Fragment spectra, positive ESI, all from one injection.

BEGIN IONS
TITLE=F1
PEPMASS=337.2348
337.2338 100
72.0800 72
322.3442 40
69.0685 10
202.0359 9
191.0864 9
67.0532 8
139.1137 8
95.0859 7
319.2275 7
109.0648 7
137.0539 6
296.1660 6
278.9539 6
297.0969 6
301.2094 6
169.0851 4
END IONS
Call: Small ions: 109.0648 C7H9O+, 95.0859 C7H11+. Formula: undetermined. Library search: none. Eluted at 14.0 min.

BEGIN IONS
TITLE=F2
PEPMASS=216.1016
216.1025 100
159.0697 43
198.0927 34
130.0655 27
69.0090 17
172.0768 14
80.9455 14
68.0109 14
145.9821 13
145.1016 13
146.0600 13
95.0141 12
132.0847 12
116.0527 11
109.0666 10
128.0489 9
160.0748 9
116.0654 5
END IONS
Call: Likely formula C13H13NO2 ([M+H]+, ion C13H14NO2+). Eluted at 15.6 min.

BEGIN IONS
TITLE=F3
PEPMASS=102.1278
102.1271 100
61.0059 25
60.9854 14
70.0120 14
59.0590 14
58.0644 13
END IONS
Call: Tentative composition C6H16N+. Eluted at 14.7 min.

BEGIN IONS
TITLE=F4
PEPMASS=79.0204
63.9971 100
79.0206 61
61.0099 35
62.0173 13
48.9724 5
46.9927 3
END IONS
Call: The ion is C2H7OS+. Eluted at 16.0 min.
Peak assignments: 79.0206 = C2H7OS+ precursor; 61.0099 = C2H5S+ loss of H2O
Ranked candidates for C2H6OS [M+H]+: Dimethyl sulfoxide, C[S+](C)[O-] 0.09; 2-Mercaptoethanol, OCCS 0.07; methylsulfanyloxymethane, COSC 0.04; C=S(C)O 0.04; 1-sulfanylethanol, CC(O)S 0.04; none of these 0.72

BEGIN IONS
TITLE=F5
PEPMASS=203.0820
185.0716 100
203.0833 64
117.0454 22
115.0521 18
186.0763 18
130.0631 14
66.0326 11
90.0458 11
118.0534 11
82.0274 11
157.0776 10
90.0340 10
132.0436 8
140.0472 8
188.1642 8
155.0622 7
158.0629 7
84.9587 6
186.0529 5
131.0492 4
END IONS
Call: Precursor loses H2O to 185.0716, CH2O2 to 157.0776. Candidate ion formulas, none certain: C11H11N2O2+ (39% of fragment height). If right, neutral C11H10N2O2, [M+H]+. If C11H11N2O2+: main product ions: 185.0716 C11H9N2O+, 132.0436 C8H6NO+, 131.0492 C9H7O+, 117.0454 C7H5N2+, 90.0340 C6H4N+. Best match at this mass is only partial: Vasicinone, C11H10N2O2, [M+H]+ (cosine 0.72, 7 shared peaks). Eluted at 15.6 min.

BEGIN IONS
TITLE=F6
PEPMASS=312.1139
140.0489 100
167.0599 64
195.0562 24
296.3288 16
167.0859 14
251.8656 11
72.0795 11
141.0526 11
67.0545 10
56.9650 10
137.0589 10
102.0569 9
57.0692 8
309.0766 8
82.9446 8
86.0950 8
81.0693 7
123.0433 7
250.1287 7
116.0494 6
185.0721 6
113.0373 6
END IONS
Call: [M+H]+ of C20H13N3O; best candidate, uncertain: (1H-Indol-3-yl)(9H-pyrido[3,4-b]indol-1-yl)methanone, O=C(c1c[nH]c2ccccc12)c1nccc2c1[nH]c1ccccc12. Eluted at 14.4 min.
Peak assignments: 195.0562 = C12H7N2O+; 185.0721 = C11H9N2O+; 167.0599 = C11H7N2+; 140.0489 = C10H6N+; 116.0494 = C8H6N+
Ranked candidates for C20H13N3O [M+H]+: (1H-Indol-3-yl)(9H-pyrido[3,4-b]indol-1-yl)methanone, O=C(c1c[nH]c2ccccc12)c1nccc2c1[nH]c1ccccc12 0.60; none of these 0.40

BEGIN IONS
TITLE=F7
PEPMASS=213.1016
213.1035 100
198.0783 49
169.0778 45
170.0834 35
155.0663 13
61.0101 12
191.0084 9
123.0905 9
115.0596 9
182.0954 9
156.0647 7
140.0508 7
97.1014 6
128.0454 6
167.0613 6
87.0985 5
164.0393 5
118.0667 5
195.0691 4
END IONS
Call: Likely formula C13H12N2O ([M+H]+, ion C13H13N2O+). Eluted at 15.2 min.

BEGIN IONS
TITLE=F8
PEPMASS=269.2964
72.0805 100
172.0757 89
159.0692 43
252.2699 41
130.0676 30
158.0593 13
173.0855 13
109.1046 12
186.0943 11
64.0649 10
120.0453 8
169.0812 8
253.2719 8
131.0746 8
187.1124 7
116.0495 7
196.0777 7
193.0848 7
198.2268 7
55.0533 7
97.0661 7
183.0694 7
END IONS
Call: Tentative composition C17H37N2+. This scan alone may not settle the call. Much of the strong signal is not assigned to this ion. Eluted at 13.9 min.

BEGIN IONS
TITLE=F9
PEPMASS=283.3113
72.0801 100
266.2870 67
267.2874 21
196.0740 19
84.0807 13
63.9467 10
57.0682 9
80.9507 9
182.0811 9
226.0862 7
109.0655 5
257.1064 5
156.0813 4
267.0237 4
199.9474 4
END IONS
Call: Likely formula C18H38N2 ([M+H]+, ion C18H39N2+). This scan alone may not settle the call. Eluted at 13.9 min.
Peak assignments: 84.0807 = C5H10N+; 72.0801 = C4H10N+

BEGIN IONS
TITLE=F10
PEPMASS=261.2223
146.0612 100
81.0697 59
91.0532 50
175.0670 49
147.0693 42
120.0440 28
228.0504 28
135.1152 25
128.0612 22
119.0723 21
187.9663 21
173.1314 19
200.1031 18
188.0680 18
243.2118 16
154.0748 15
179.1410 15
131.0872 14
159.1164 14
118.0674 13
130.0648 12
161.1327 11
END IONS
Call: The ion is C18H29O+. This scan alone may not settle the call. Eluted at 16.0 min.

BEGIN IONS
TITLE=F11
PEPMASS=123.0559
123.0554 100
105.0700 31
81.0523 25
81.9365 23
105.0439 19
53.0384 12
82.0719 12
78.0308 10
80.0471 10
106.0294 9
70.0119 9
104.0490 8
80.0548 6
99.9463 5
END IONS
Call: Precursor loses NH3 to 106.0294. Small ions: 53.0384 C4H5+. Formula: undetermined. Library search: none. Eluted at 15.3 min.

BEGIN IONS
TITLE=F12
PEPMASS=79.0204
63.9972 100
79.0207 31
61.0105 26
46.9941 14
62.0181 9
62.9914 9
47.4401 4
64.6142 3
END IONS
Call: The ion is C2H7OS+. Eluted at 14.8 min.
Peak assignments: 79.0207 = C2H7OS+ precursor; 61.0105 = C2H5S+ loss of H2O; 46.9941 = CH3S+ loss of CH4O
Ranked candidates for C2H6OS [M+H]+: Dimethyl sulfoxide, C[S+](C)[O-] 0.09; 2-Mercaptoethanol, OCCS 0.07; methylsulfanyloxymethane, COSC 0.04; C=S(C)O 0.04; 1-sulfanylethanol, CC(O)S 0.04; none of these 0.72

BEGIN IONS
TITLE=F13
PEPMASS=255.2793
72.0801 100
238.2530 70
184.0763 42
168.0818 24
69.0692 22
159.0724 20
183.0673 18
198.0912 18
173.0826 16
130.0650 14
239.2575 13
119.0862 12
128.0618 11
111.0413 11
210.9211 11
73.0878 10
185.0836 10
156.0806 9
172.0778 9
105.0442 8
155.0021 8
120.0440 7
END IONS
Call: Precursor loses NH3 to 238.2530. Small ions: 72.0801 C4H10N+, 69.0692 C5H9+. Formula: undetermined. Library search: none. Eluted at 13.9 min.

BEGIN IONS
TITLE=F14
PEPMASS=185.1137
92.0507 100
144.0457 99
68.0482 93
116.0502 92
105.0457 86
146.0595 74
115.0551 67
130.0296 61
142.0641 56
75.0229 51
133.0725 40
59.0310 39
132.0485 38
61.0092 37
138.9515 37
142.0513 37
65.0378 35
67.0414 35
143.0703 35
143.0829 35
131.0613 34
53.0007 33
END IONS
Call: Formula: undetermined. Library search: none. Eluted at 15.0 min.

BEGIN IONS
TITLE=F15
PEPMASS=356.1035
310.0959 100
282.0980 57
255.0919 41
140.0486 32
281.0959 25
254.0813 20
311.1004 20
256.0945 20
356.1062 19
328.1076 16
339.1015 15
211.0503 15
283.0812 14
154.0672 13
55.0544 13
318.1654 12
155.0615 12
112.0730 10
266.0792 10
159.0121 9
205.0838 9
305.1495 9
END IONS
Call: The ion is C21H14N3O3+. This scan alone may not settle the call. Eluted at 14.3 min.

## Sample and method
Organism or sample type: Pseudomonas aeruginosa
MS platform: timsTOF Pro
Method: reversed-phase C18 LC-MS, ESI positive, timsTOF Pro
Strain: isolate Psae1439
Material: bacterial cell pellet
Medium: LB medium
Extract: methanol
Time: grown to OD600 about 2
Data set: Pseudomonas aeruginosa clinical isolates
Tags: Pseudomonas aeruginosa
MassIVE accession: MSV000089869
